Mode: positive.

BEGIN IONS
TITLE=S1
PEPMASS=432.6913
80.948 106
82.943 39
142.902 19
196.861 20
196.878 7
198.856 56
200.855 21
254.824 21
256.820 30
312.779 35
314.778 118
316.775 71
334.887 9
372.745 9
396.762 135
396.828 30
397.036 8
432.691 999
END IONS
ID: Likely inorganic or metal-containing ion. Estimated probability 0.80. RT 74 s.

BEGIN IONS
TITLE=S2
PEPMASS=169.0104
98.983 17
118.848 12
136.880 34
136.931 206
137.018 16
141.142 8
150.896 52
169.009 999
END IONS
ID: Likely inorganic or metal-containing ion. Estimated probability 0.65. RT 110 s.

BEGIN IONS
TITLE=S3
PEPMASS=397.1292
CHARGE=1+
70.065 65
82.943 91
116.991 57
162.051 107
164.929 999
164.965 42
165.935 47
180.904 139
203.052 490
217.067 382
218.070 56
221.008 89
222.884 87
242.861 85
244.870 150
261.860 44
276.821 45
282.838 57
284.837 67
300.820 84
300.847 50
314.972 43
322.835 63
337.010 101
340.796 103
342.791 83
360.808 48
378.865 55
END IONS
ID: Losses from the precursor: C6H12O6 to 217.067. RT 105 s.

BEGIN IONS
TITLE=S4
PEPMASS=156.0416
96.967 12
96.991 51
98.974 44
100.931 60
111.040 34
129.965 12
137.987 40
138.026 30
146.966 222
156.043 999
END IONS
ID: Best ion formula, uncertain: C5H11KNO2+. Another ion of the same compound would help confirm this. RT 44 s.

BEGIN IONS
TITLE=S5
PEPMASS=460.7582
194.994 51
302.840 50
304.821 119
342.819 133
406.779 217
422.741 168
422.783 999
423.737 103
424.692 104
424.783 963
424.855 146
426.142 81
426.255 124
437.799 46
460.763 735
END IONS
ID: Likely inorganic or metal-containing ion. Estimated probability 0.65. RT 91 s.

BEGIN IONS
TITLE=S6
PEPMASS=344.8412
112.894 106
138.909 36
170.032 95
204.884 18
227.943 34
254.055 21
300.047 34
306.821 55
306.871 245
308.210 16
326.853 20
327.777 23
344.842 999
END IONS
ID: Likely inorganic or metal-containing ion. Estimated probability 0.65. RT 86 s.

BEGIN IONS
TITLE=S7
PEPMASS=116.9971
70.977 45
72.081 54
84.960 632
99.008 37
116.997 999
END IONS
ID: Likely inorganic or metal-containing ion. A better scan would help confirm this. Estimated probability 0.68. RT 106 s.

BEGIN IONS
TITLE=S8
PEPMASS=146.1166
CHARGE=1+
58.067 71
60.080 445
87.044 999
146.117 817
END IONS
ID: [M]+ of C7H16NO2; best candidate, uncertain: Deoxycarnitine, C[N+](C)(C)CCCC(=O)O. Estimated probability 0.67. RT 82 s.
Possible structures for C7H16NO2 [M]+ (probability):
  0.67 Deoxycarnitine, C[N+](C)(C)CCCC(=O)O
  0.16 Acetylcholine, CC(=O)OCC[N+](C)(C)C
  0.17 other
Peak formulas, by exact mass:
  146.117: C7H16NO2+ (precursor)
  87.044: C4H7O2+ (C3H9N lost)
  60.080: C3H10N+ (C4H6O2 lost)

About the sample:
Species: Mus musculus
Acquired on: 6545 Q-TOF LC/MS
Treatment: untreated
Latitude and longitude as deposited: 40.00 N, 83.02 W
Material: bronchoalveolar lavage fluid
Extract: chloroform-methanol-water (1:3:1)
Health: healthy
Dataset: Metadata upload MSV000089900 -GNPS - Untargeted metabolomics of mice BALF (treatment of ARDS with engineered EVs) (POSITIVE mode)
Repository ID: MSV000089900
